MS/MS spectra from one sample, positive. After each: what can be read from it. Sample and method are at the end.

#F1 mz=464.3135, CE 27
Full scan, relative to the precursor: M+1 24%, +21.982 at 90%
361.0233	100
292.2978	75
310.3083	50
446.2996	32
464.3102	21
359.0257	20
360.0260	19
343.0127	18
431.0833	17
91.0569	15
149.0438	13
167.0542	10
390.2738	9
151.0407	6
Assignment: Composition C23H47NO6P+; not identified further. RT = 4.4 min

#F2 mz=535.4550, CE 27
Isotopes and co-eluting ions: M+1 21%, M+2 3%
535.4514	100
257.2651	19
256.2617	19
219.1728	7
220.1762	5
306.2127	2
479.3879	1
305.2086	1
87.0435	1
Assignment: Best ion formula, uncertain: C33H60NO4+. The selected precursor is its M+1 isotope peak. RT = 4.4 min

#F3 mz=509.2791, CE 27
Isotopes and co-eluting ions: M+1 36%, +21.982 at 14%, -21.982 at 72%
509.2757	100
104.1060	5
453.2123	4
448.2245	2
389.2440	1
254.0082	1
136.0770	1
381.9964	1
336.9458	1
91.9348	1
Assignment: Best ion formula, uncertain: C29H40NaO6+. The selected precursor is its M+2 isotope peak. RT = 4.4 min

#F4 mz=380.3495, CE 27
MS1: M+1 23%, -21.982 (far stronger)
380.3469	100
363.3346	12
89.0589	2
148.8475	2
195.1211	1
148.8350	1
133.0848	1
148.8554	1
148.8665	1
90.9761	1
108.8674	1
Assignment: Composition C22H47NNaO2+; not identified further. This ion alone may not settle the call. RT = 4.4 min

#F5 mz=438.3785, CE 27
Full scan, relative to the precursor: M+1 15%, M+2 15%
133.0851	100
239.1472	83	C10H23O6+
89.0593	78
177.1112	14
151.0952	10	C6H15O4+
195.1212	5	C8H19O5+
314.2889	3
183.8030	3
109.8682	2
75.9977	2
Assignment: C23H52NO6+; most likely C23H48O6 as [M+NH4]+. No structure assigned. RT = 4.4 min.
Chance of each structure for C23H48O6 [M+NH4]+: 20% 2-[2-[2-[2-(2-tridecoxyethoxy)ethoxy]ethoxy]ethoxy]ethanol, CCCCCCCCCCCCCOCCOCCOCCOCCOCCO; 11% CCCCCCCCCCCC(C)OCCOCCOCCOCCOCCO (in silico); 69% not listed

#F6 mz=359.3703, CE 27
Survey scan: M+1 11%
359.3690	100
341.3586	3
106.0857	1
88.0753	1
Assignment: Best ion formula, uncertain: C22H48NO2+. The selected precursor is its M+1 isotope peak. RT = 4.5 min

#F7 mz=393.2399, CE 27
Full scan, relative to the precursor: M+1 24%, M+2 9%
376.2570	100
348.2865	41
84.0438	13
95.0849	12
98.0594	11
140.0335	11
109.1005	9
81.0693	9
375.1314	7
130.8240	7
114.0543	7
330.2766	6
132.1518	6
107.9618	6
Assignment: Composition C21H38KO4+; not identified further. This ion alone may not settle the call. Much of the strong signal is not assigned to this ion. RT = 4.5 min

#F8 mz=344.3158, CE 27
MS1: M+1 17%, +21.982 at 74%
106.0856	100	C4H12NO2+
88.0752	43	C4H10NO+
283.2607	24	C18H35O2+ (C2H7NO lost)
344.3133	12	precursor
89.0591	6
133.0848	4
326.3043	4	C20H40NO2+ (H2O lost)
340.2230	3
Assignment: [M+H]+ of C20H41NO3; probably N,N-bis(2-hydroxyethyl)hexadecanamide, CCCCCCCCCCCCCCCC(=O)N(CCO)CCO or a near isomer. Likely class: Fatty Acyls. RT = 4.5 min.
Chance of each structure for C20H41NO3 [M+H]+: 78% N,N-bis(2-hydroxyethyl)hexadecanamide, CCCCCCCCCCCCCCCC(=O)N(CCO)CCO; 22% not listed

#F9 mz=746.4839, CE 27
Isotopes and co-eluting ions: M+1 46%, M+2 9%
487.1924	100
599.3165	77
543.2546	68
133.0850	58
395.2032	49	C21H31O7+
89.0592	49
321.1302	49	C17H21O6+
377.1931	45	C21H29O6+
527.2981	44	C31H43O7+
339.1410	39	C17H23O7+
471.2333	32	C27H35O7+
267.1205	31	C14H19O5+
415.1735	27	C23H27O7+
323.1830	23	C18H27O5+
Assignment: Best ion formula, uncertain: C42H68NO10+. RT = 4.6 min

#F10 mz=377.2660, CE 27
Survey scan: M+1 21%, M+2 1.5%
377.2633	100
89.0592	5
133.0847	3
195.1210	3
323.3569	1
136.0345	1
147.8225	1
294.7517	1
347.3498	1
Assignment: Probably MG 18:2, C21H38O4, as [M+Na]+. This ion alone may not settle the call. RT = 4.6 min

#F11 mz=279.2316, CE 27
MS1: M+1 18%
149.0224	100
95.0850	68	C7H11+
81.0695	57	C6H9+
147.1158	40	C11H15+
109.1006	36	C8H13+
99.0799	35	C6H11O+
80.9474	30
121.1004	28	C9H13+
107.0849	28	C8H11+
279.2298	23	precursor
93.0694	21	C7H9+
135.1159	20	C10H15+
165.1265	15	C11H17O+
123.1162	15	C9H15+
Assignment: Composition C18H31O2+; not identified further. RT = 4.6 min

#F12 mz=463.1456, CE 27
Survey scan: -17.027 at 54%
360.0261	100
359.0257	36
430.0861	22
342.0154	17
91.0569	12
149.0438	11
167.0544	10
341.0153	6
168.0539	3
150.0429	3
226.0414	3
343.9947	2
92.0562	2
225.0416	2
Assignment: Likely siloxane background ion. This scan alone may not settle the call. RT = 4.6 min

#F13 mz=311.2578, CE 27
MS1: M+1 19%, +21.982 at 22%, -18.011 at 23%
95.0851	100	C7H11+
81.0695	83	C6H9+
99.0799	80	C6H11O+
147.1159	78	C11H15+
279.2298	70	C18H31O2+ (CH4O lost)
135.1160	66	C10H15+
109.1006	62	C8H13+
107.0850	47	C8H11+
261.2193	46	C18H29O+ (CH6O2 lost)
125.0953	45	C8H13O+
121.1005	44	C9H13+
97.1007	40	C7H13+
243.2091	38	C18H27+ (CH8O3 lost)
153.1264	34	C10H17O+
Assignment: Tentatively the lipid FA 18:2;O methyl ester (C19H34O3, [M+H]+). RT = 4.7 min

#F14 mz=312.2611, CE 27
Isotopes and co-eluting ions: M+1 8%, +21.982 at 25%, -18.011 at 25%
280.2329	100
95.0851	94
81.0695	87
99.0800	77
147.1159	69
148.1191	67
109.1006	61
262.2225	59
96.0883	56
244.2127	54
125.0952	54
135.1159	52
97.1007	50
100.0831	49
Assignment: Composition C19H35O3+; not identified further. The selected precursor is its M+1 isotope peak. RT = 4.7 min

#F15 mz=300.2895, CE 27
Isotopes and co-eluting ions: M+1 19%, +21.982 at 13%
283.2610	100	C18H35O2+ (NH3 lost)
282.2771	33	C18H36NO+ (H2O lost)
95.0850	25	C7H11+
300.2875	24	precursor
109.1004	13	C8H13+
85.1008	12	C6H13+
83.0848	8	C6H11+
81.0692	8	C6H9+
97.1003	8	C7H13+
123.1156	7	C9H15+
89.0589	6
239.2345	3
220.8205	3
235.8453	3
Assignment: [M+H]+ of C18H37NO2; probably Palmitoylethanolamide, CCCCCCCCCCCCCCCC(=O)NCCO or a near isomer. RT = 4.7 min.
Chance of each structure for C18H37NO2 [M+H]+: 76% Palmitoylethanolamide, CCCCCCCCCCCCCCCC(=O)NCCO; 4% 2-aminoethyl hexadecanoate, CCCCCCCCCCCCCCCC(=O)OCCN; 20% not listed

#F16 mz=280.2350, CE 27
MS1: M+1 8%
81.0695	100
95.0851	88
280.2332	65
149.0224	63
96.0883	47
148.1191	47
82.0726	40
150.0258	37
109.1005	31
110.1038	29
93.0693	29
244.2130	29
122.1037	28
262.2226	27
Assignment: Composition C18H31O2+; not identified further. The selected precursor is its M+1 isotope peak. RT = 4.7 min

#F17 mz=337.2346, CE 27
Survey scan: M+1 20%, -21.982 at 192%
337.2325	100	precursor
95.0848	1	C7H11+
81.0694	1	C6H9+
Assignment: Likely Dibutyl sebacate, CCCCOC(=O)CCCCCCCCC(=O)OCCCC (C18H34O4, [M+Na]+). Likely class: Fatty Acyls. This ion alone may not settle the call. RT = 4.7 min

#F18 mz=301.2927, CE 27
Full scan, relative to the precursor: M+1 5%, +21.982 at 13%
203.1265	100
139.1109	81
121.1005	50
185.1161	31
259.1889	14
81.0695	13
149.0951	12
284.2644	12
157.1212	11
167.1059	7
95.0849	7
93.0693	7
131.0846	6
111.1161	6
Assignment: Composition C18H38NO2+; not identified further. The selected precursor is its M+1 isotope peak. RT = 4.7 min

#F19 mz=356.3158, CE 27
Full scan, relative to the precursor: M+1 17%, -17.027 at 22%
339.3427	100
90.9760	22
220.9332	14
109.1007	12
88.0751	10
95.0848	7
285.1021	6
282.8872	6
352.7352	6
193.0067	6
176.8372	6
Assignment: Best ion formula, uncertain: C21H42NO3+. This spectrum alone may not be enough to confirm it. RT = 4.7 min

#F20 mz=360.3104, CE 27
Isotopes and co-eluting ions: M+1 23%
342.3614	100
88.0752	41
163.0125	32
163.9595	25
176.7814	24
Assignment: Composition C20H42NO4+; not identified further. This ion alone may not settle the call. RT = 4.8 min

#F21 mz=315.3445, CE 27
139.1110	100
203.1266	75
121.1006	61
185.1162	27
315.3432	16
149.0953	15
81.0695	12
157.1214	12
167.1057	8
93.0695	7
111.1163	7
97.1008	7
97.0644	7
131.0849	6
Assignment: Composition C20H44NO+; not identified further. The selected precursor is its M+1 isotope peak. The spectrum may be mixed. RT = 4.8 min

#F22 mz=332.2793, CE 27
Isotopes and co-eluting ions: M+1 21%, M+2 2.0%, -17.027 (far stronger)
203.1264	100	C10H19O4+
139.1109	51	C9H15O+
185.1160	37
259.1885	28	C14H27O4+ (*OC(=O)CCCCCCCCC(=O)OCCCC)
121.1005	26	C9H13+
149.0951	10	C10H13O+
157.1213	9	C9H17O2+ (*CCCCC(=O)OCCCC)
167.1055	6	C10H15O2+
81.0695	3
131.0847	3
111.1163	2
97.1007	2
107.0849	2
97.0642	2
Assignment: Likely Dibutyl sebacate, CCCCOC(=O)CCCCCCCCC(=O)OCCCC (C18H34O4, [M+NH4]+). RT = 4.8 min.
Chance of each structure for C18H34O4 [M+NH4]+: 76% Dibutyl sebacate, CCCCOC(=O)CCCCCCCCC(=O)OCCCC; 3% 1-O-butyl 10-O-(2-methylpropyl) decanedioate, CCCCOC(=O)CCCCCCCCC(=O)OCC(C)C; 21% not listed

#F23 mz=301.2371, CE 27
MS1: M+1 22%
203.1264	100	C10H19O4+ (C7H14 lost)
139.1109	89	C9H15O+
121.1004	51	C9H13+
185.1160	38	C10H17O3+
259.1885	17	C14H27O4+ (C3H6 lost)
149.0951	13	C10H13O+
157.1214	12	C9H17O2+
81.0695	12	C6H9+
167.1054	8
111.1162	6	C8H15+
97.1006	6	C7H13+
131.0847	6	C10H11+
107.0849	6	C8H11+
93.0693	6	C7H9+
Assignment: C17H33O4+; most likely C17H32O4 as [M+H]+. No structure assigned. RT = 4.8 min.
Chance of each structure for C17H32O4 [M+H]+: 23% 10-O-butyl 1-O-propyl decanedioate, CCCCOC(=O)CCCCCCCCC(=O)OCCC; 3% 10-O-(2-methylpropyl) 1-O-propyl decanedioate, CCCOC(=O)CCCCCCCCC(=O)OCC(C)C; 74% not listed

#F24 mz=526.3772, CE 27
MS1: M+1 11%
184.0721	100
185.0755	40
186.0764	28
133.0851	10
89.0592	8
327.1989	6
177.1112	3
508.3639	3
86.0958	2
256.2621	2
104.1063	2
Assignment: Best ion formula, uncertain: C26H55NO7P+. Likely class: Glycerophospholipids. The selected precursor is its M+2 isotope peak. RT = 4.8 min

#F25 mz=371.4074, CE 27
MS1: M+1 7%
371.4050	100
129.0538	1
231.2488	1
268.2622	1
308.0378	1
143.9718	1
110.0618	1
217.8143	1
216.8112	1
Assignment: Best ion formula, uncertain: C24H52NO+. The selected precursor is its M+1 isotope peak. RT = 4.8 min

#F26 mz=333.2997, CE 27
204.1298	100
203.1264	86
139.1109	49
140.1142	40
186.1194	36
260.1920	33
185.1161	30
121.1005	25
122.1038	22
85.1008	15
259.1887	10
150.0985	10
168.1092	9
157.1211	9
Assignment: Composition C19H41O4+; not identified further. This scan alone may not settle the call. Much of the strong signal is not assigned to this ion. The spectrum may be mixed. RT = 4.8 min

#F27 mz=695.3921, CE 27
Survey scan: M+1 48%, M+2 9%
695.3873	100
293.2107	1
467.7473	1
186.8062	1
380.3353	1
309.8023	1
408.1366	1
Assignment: Composition C39H60KO8+; not identified further. This ion alone may not settle the call. RT = 4.8 min

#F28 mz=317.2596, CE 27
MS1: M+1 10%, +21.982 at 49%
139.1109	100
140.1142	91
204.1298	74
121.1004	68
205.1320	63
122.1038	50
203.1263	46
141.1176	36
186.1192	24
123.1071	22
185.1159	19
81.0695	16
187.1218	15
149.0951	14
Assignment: Best ion formula, uncertain: C18H35O4+. The selected precursor is its M+2 isotope peak. RT = 4.8 min

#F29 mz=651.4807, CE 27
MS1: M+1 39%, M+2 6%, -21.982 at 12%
337.2325	100	C18H34NaO4+
337.2563	2
651.4722	2	precursor
Assignment: Best ion formula, uncertain: C36H68NaO8+. RT = 4.8 min

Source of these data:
Sample origin: Helicoverpa armigera
Mass spectrometer: Thermo Fusion Tribrid Orbitrap
Material: whole larvae
Medium: artificial diet
Time: late response (48 h)
Treatment: artificial diet (control)
Method: positive mode
Run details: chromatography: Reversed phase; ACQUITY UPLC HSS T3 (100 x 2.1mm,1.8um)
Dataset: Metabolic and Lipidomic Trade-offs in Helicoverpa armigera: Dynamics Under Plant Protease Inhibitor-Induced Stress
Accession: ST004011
